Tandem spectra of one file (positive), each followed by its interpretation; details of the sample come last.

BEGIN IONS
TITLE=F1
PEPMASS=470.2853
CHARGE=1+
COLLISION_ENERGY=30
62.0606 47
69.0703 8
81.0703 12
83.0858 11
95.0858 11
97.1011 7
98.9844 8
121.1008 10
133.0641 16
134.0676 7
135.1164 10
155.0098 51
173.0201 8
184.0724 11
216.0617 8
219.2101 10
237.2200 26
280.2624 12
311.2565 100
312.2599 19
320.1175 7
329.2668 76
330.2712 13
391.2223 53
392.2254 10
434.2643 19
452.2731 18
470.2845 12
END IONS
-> Precursor loses C2H8NO4P to 329.2668. Small ions: 135.1164 C10H15+, 133.0641 C9H9O+, 121.1008 C9H13+, 97.1011 C7H13+, 95.0858 C7H11+, 83.0858 C6H11+, 81.0703 C6H9+, 69.0703 C5H9+. tR 10.9 min.

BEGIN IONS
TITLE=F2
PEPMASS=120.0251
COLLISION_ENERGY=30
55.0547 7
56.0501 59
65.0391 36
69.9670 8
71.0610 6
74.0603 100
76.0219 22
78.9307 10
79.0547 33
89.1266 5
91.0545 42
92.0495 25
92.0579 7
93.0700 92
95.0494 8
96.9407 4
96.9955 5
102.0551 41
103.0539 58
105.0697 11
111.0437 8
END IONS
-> Small ions: 55.0547 C4H7+. tR 11.0 min.

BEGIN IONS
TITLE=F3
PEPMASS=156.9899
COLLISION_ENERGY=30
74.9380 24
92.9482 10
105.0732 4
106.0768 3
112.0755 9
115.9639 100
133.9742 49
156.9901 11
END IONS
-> Likely inorganic or metal-containing ion. tR 10.8 min.

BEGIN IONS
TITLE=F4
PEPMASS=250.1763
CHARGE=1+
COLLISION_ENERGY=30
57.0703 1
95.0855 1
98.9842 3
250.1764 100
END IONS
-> Composition C13H25NNaO2+; not identified further. This ion alone may not settle the call. tR 11.0 min.

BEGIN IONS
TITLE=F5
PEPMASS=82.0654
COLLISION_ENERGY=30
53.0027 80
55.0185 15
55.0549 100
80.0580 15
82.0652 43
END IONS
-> Ion formula probably C5H8N+. tR 11.0 min.

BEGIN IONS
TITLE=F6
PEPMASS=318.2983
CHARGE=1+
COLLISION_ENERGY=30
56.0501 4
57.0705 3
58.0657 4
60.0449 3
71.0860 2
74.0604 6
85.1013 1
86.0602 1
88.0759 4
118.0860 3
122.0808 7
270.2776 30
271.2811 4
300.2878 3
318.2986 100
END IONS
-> Composition C18H40NO3+; not identified further. tR 10.7 min.

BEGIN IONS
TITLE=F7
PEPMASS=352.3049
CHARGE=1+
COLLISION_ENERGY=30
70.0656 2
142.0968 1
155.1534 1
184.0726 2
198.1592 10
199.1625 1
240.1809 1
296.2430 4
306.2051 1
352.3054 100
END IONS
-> Tentative formulas, best first: C19H38N5O+, score 0.46. Precursor loses C4H8 to 296.2430. Small ions: 142.0968 C6H12N3O+. tR 11.0 min.

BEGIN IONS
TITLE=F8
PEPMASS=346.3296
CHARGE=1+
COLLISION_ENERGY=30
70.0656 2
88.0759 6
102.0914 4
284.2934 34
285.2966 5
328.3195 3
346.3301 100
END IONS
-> [M+H]+ of C20H43NO3; a weak lead is 2-[2-(2-hydroxyethoxy)ethyl-tetradecylamino]ethanol, CCCCCCCCCCCCCCN(CCO)CCOCCO or something close to it. tR 10.7 min.
Peaks:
- 70.0656 C4H8N+
- 88.0759 C4H10NO+
- 102.0914 C5H12NO+
- 284.2934 C18H38NO+
- 328.3195 C20H42NO2+
- 346.3301 C20H44NO3+ (precursor)
Candidates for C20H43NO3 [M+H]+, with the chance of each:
- 2-[2-(2-hydroxyethoxy)ethyl-tetradecylamino]ethanol, CCCCCCCCCCCCCCN(CCO)CCOCCO: 0.54
- none of these: 0.46

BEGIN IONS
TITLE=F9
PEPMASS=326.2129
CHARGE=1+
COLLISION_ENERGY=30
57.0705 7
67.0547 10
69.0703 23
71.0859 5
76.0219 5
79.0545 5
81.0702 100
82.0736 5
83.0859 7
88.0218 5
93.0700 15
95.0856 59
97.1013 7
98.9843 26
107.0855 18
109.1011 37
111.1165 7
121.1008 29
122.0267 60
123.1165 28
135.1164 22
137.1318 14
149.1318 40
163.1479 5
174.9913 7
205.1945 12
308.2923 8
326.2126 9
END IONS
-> [M+H]+ of C18H31NO2S, probably S-farnesylcysteine, CC(C)=CCCC(C)=CCCC(C)=CCSCC(N)C(=O)O. tR 11.0 min.
Peaks:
- 57.0705 C4H9+ from *C=C(C)C
- 67.0547 C5H7+
- 69.0703 C5H9+ from *CC=C(C)C
- 71.0859 C5H11+ from *CC=C(C)C
- 76.0219 C2H6NS+
- 79.0545 C6H7+
- 81.0702 C6H9+
- 83.0859 C6H11+ from *CCC=C(C)C
- 88.0218 C3H6NS+
- 93.0700 C7H9+
- 95.0856 C7H11+
- 97.1013 C7H13+
- 107.0855 C8H11+
- 109.1011 C8H13+
- 111.1165 C8H15+
- 121.1008 C9H13+
- 122.0267 C3H8NO2S+
- 123.1165 C9H15+ from *C=C(C)CCC=C(C)C
- 135.1164 C10H15+
- 137.1318 C10H17+ from *CC=C(C)CCC=C(C)C
- 149.1318 C11H17+
- 163.1479 C12H19+
- 205.1945 C15H25+ from *CC=C(C)CCC=C(C)CCC=C(C)C
- 326.2126 C18H32NO2S+ (precursor)
Candidates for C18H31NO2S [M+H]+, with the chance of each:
- S-farnesylcysteine, CC(C)=CCCC(C)=CCCC(C)=CCSCC(N)C(=O)O: 0.70
- CC(C)=CCCC(C)=CCCC(C)=CCNC(CS)C(=O)O: 0.08
- none of these: 0.22

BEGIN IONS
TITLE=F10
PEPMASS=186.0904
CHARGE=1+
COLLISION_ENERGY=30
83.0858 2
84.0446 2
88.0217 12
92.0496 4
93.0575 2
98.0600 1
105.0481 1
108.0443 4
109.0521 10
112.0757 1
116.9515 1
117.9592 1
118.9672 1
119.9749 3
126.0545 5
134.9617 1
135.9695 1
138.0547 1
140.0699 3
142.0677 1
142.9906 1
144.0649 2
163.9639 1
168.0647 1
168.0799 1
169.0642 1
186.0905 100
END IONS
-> Composition C12H12NO+; not identified further. tR 10.9 min.

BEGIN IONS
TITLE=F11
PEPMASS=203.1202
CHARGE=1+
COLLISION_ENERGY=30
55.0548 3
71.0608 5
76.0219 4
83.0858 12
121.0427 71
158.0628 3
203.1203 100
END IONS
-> Likely formula C9H18N2OS ([M+H]+, ion C9H19N2OS+). tR 11.0 min.
Peaks:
- 71.0608 C3H7N2+
- 76.0219 C2H6NS+
- 83.0858 C6H11+
- 121.0427 C3H9N2OS+
- 158.0628 C7H12NOS+
- 203.1203 C9H19N2OS+ (precursor)

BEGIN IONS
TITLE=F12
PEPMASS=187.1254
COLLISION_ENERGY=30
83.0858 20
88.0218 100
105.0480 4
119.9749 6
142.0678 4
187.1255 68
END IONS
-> [M+H]+ of C9H18N2S, probably 3-cyclohexyl-1,1-dimethylthiourea, CN(C)C(=S)NC1CCCCC1. tR 11.0 min.
Peaks:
- 83.0858 C6H11+ from *C1CCCCC1
- 88.0218 C3H6NS+
- 105.0480 C3H9N2S+
- 142.0678 C7H12NS+
- 187.1255 C9H19N2S+ (precursor)
Candidates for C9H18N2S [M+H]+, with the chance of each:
- 3-cyclohexyl-1,1-dimethylthiourea, CN(C)C(=S)NC1CCCCC1: 0.73
- none of these: 0.27

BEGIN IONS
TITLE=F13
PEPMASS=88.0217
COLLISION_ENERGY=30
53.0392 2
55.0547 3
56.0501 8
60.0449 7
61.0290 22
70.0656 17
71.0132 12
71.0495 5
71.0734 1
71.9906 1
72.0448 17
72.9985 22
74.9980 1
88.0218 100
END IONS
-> No confident match or formula. tR 11.0 min.

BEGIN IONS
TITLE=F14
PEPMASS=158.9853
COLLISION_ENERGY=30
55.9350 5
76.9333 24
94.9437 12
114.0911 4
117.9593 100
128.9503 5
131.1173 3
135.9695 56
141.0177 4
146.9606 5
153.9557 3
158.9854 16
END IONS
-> Likely inorganic or metal-containing ion. tR 10.8 min.

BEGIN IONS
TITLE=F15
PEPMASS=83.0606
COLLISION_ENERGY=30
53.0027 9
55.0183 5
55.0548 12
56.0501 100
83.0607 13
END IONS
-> Likely formula C4H6N2 ([M+H]+, ion C4H7N2+). tR 10.8 min.
Peaks:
- 56.0501 C3H6N+
- 83.0607 C4H7N2+ (precursor)
Candidates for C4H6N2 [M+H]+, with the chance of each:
- Fomepizole, Cc1cn[nH]c1: 0.23
- 4-methylimidazole, Cc1cnc[nH]1: 0.06
- 1-Methylimidazole, Cn1ccnc1: 0.05
- 2-Methylimidazole, Cc1ncc[nH]1: 0.04
- none of these: 0.62

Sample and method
Source: Homo sapiens
Run details: time: 72 h pyruvate deprivation; treatment: nicotinamide 10 mM for 6 h, then pyruvate deprivation; material: colorectal cancer cells; strain: RKO; method: positive mode, HSS T3 reversed phase; genotype: wild-type
Project: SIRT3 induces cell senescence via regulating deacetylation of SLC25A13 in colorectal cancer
